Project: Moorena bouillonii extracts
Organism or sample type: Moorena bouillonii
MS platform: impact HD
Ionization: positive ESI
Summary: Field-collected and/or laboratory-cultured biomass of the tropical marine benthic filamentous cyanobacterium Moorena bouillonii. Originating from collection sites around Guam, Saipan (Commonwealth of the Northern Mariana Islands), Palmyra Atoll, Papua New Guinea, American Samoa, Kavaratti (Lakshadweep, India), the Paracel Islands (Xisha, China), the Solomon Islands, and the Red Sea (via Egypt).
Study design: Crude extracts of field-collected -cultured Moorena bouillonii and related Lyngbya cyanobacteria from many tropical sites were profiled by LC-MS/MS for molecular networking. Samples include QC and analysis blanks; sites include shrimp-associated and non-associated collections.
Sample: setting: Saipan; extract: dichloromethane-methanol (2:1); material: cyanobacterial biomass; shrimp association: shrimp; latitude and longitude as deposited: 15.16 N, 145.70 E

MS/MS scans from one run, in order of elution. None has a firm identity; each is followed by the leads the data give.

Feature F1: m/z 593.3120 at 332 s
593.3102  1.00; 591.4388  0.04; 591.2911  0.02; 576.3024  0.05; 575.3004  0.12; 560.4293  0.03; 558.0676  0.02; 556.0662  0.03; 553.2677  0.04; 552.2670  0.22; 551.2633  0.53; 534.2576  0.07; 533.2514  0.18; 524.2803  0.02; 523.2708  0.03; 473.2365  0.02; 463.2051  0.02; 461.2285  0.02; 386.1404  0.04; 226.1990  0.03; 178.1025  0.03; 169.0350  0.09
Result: Precursor loses H2O to 575.3004, C3H6 to 551.2633.

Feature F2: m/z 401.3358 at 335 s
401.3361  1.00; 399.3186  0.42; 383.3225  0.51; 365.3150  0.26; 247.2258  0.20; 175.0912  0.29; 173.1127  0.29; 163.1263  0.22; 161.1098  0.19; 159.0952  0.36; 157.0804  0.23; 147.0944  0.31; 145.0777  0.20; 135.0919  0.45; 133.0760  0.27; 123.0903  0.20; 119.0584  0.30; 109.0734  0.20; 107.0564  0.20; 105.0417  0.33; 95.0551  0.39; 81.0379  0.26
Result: Precursor loses 2 H2O to 365.3150. Small ions: 135.0919 C8H11N2+, 133.0760 C8H9N2+.

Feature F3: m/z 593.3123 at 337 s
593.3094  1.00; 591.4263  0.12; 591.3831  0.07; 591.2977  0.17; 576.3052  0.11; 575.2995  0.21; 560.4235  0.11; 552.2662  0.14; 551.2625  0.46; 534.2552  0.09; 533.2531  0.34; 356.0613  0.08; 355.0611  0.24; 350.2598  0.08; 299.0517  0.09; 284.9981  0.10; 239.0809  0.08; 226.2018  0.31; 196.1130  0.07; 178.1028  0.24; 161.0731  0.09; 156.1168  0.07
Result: Precursor loses H2O to 575.2995.

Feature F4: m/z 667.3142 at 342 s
667.3131  1.00 "C38H43N4O7+ precursor"; 650.3069  0.29; 649.3033  0.64 "C38H41N4O6+"; 625.2638  0.08 "C35H37N4O7+"; 624.3287  0.06; 623.3218  0.13 "C37H43N4O5+"; 621.3076  0.09 "C37H41N4O5+"; 608.2962  0.08; 607.2852  0.14; 590.2830  0.06; 589.2805  0.12 "C36H37N4O4+"; 581.3055  0.15; 580.3040  0.42; 566.2474  0.06; 565.2452  0.11 "C33H33N4O5+"; 564.3026  0.12; 563.3004  0.29; 536.3128  0.06; 521.2530  0.08; 504.2463  0.08; 503.2423  0.18; 465.2236  0.10
Result: Tentative composition C38H43N4O7+.

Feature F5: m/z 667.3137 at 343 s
667.3132  1.00 "C38H43N4O7+ precursor"; 651.3087  0.07; 650.3059  0.33; 649.3025  0.71 "C38H41N4O6+"; 625.2668  0.07 "C35H37N4O7+"; 623.3245  0.11 "C37H43N4O5+"; 621.3072  0.09 "C37H41N4O5+"; 608.2927  0.09; 607.2899  0.14 "C36H39N4O5+"; 590.2856  0.07; 589.2792  0.14 "C36H37N4O4+"; 581.3060  0.18; 580.3035  0.47; 565.2454  0.12 "C33H33N4O5+"; 564.3039  0.15; 563.3013  0.28; 538.2554  0.07 "C29H36N3O7+"; 536.3105  0.06; 521.2526  0.08 "C31H37O7+"; 504.2459  0.07; 503.2417  0.18 "C31H35O6+"; 465.2253  0.08 "C26H31N3O5+•"
Result: Tentative composition C38H43N4O7+.

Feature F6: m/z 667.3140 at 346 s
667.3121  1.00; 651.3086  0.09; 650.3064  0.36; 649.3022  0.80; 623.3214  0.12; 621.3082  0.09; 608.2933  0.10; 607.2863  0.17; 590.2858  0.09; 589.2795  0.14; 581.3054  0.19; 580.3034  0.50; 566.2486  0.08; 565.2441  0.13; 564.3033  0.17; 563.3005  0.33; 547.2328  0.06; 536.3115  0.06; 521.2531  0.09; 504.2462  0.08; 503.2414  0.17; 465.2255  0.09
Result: Tentative composition C38H43N4O7+.

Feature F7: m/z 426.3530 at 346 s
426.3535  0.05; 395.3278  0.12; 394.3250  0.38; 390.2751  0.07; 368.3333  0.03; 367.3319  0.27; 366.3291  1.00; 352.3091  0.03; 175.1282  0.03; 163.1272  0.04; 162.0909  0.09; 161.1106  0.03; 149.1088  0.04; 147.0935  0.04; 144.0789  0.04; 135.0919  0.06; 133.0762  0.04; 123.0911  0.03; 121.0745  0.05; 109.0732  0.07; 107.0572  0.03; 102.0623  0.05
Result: Precursor loses CH4O to 394.3250. Small ions: 135.0919 C8H11N2+.

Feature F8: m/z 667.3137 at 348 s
667.3135  1.00 "C38H43N4O7+ precursor"; 651.3097  0.08; 650.3057  0.38; 649.3022  0.83 "C38H41N4O6+"; 623.3229  0.14 "C37H43N4O5+"; 621.3066  0.09 "C37H41N4O5+"; 608.2964  0.10; 607.2902  0.19 "C36H39N4O5+"; 590.2847  0.09 "C33H40N3O7+"; 589.2789  0.15; 581.3060  0.21; 580.3026  0.56; 566.2507  0.08; 565.2434  0.13 "C33H33N4O5+"; 564.3031  0.17; 563.3014  0.40; 547.2305  0.08; 521.2554  0.08 "C32H33N4O3+"; 504.2445  0.11 "C36H30N3+"; 503.2406  0.21 "C29H33N3O5+•"; 466.2299  0.07; 465.2267  0.09
Result: Tentative composition C38H43N4O7+.

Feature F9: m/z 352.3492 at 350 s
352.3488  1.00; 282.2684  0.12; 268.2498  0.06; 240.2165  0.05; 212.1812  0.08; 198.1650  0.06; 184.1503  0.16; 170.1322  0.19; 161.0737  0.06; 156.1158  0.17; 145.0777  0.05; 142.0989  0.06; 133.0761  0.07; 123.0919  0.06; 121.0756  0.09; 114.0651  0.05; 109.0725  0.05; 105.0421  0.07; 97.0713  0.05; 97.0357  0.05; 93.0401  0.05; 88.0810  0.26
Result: Small ions: 133.0761 C8H9N2+, 123.0919 C7H11N2+, 121.0756 C7H9N2+.

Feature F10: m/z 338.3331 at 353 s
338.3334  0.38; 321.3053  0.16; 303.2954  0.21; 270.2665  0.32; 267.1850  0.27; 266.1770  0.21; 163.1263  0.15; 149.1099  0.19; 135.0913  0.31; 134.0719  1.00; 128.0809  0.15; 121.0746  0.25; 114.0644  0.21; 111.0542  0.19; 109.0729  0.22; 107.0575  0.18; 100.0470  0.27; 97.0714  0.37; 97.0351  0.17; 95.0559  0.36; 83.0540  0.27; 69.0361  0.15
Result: Precursor loses NH3 to 321.3053, H2O + NH3 to 303.2954. Small ions: 135.0913 C8H11N2+.

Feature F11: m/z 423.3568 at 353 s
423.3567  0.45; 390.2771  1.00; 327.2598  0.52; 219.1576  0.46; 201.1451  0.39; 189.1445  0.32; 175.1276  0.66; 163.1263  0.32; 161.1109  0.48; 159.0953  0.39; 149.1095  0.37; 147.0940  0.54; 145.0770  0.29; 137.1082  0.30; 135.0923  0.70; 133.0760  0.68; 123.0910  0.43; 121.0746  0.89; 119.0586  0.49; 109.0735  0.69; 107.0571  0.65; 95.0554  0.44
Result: Small ions: 135.0923 C8H11N2+, 133.0760 C8H9N2+.

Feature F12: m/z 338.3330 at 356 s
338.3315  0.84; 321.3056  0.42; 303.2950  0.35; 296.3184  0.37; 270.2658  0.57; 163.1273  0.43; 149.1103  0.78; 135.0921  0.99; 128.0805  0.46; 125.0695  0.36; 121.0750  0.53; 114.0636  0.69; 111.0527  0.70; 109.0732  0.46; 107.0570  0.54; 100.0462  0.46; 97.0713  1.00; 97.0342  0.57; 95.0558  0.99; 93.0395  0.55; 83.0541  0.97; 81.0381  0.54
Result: Precursor loses NH3 to 321.3056, H2O + NH3 to 303.2950. Small ions: 135.0921 C8H11N2+.

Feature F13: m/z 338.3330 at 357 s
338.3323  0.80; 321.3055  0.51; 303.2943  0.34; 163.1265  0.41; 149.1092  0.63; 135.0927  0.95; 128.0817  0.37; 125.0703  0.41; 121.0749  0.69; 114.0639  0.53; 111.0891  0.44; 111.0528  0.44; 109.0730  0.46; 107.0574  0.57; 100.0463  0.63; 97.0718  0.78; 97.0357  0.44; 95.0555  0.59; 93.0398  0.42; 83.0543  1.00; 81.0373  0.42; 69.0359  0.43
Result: Precursor loses NH3 to 321.3055, H2O + NH3 to 303.2943. Small ions: 128.0817 C5H10N3O+.

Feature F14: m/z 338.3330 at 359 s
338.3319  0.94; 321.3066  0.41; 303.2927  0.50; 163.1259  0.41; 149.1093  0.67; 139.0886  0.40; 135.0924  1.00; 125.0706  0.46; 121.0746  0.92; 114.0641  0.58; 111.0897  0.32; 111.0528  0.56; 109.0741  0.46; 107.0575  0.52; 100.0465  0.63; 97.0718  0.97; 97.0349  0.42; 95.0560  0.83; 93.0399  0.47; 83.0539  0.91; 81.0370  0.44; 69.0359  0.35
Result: Precursor loses NH3 to 321.3066. Small ions: 125.0706 C6H9N2O+.

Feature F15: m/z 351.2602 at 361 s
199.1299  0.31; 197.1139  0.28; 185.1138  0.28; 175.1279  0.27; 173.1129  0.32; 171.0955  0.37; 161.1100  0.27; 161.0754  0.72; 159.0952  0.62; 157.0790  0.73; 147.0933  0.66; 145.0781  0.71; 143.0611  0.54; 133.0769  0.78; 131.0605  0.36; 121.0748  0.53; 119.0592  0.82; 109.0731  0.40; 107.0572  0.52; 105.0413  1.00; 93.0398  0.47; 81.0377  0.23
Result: Small ions: 131.0605 C8H7N2+.

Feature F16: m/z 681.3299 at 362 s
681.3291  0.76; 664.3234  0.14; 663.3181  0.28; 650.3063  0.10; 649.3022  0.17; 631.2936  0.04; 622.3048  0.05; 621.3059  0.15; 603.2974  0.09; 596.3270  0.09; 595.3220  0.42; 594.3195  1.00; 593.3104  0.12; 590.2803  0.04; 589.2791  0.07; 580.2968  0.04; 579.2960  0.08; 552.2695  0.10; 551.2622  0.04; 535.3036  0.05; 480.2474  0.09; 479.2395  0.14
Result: Precursor loses H2O to 663.3181, CH4O to 649.3022, C2H4O2 to 621.3059.

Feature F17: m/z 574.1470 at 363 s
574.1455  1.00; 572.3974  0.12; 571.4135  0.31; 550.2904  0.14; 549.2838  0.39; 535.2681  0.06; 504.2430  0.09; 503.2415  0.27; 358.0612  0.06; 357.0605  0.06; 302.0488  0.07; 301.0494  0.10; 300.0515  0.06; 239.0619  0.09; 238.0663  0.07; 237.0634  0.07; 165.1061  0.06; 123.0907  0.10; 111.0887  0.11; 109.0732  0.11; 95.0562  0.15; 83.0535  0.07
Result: No annotation.

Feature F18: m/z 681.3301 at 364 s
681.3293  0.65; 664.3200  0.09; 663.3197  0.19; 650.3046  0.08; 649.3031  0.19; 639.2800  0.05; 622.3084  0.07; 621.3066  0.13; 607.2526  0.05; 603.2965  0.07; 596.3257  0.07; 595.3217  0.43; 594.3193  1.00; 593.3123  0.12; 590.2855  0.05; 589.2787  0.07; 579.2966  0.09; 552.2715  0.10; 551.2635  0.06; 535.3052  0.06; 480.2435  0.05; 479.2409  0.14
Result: Precursor loses H2O to 663.3197, CH4O to 649.3031, C2H4O2 to 621.3066.

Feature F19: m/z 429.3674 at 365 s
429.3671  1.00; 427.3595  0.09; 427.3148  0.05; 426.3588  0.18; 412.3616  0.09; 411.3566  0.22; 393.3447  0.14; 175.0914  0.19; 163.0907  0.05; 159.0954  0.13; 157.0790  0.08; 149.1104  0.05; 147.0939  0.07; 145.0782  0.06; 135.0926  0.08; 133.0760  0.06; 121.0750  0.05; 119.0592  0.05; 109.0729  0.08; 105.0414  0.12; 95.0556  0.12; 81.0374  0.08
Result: Precursor loses H2O to 411.3566, 2 H2O to 393.3447. Small ions: 133.0760 C8H9N2+.

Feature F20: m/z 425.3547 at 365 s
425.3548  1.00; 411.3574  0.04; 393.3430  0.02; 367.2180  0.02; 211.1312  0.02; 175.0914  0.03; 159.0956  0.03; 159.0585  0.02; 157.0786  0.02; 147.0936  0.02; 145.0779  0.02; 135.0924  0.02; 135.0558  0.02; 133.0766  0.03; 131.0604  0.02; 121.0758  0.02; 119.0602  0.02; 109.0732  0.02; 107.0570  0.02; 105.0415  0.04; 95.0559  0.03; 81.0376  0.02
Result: Small ions: 133.0766 C8H9N2+, 131.0604 C8H7N2+, 121.0758 C7H9N2+, 119.0602 C7H7N2+.

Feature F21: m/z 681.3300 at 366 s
681.3287  0.48 "C39H45N4O7+ precursor"; 679.5106  0.10; 679.4387  0.10; 679.3466  0.05; 678.5130  0.14; 665.3251  0.09; 664.3250  0.37 "C39H44N4O6+•"; 663.3168  1.00 "C39H43N4O6+"; 639.2783  0.07; 631.2945  0.19; 621.2753  0.09; 616.2724  0.06; 604.3028  0.15 "C34H42N3O7+"; 603.3005  0.28; 595.3204  0.09; 594.3203  0.18 "C38H44NO5+"; 561.2462  0.06; 405.1263  0.10; 355.0862  0.11; 327.0858  0.06 "C18H15O6+"; 311.2871  0.09; 309.0742  0.06
Result: Tentative composition C39H45N4O7+.

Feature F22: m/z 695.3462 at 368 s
695.3442  1.00 "C40H47N4O7+ precursor"; 693.1211  0.34; 678.3383  0.14; 677.3358  0.33 "C40H45N4O6+"; 654.3015  0.10; 653.2962  0.19 "C37H41N4O7+"; 651.3522  0.11 "C39H47N4O5+"; 636.2927  0.17 "C37H40N4O6+•"; 635.2866  0.22 "C37H39N4O6+"; 609.3383  0.16; 608.3345  0.42; 607.2891  0.16; 591.2949  0.10 "C36H39N4O4+"; 589.2836  0.11 "C38H39NO5+•"; 581.3109  0.28 "C35H41N4O4+"; 580.3016  0.42 "C32H42N3O7+"; 564.2996  0.11 "C39H38N3O+"; 563.3029  0.38; 549.2380  0.10 "C34H33N2O5+"; 503.2415  0.19; 312.2870  0.10; 311.2850  0.26
Result: Ion C40H47N4O7+, likely [M+H]+ of C40H46N4O7; structure open. A better scan would help confirm this.
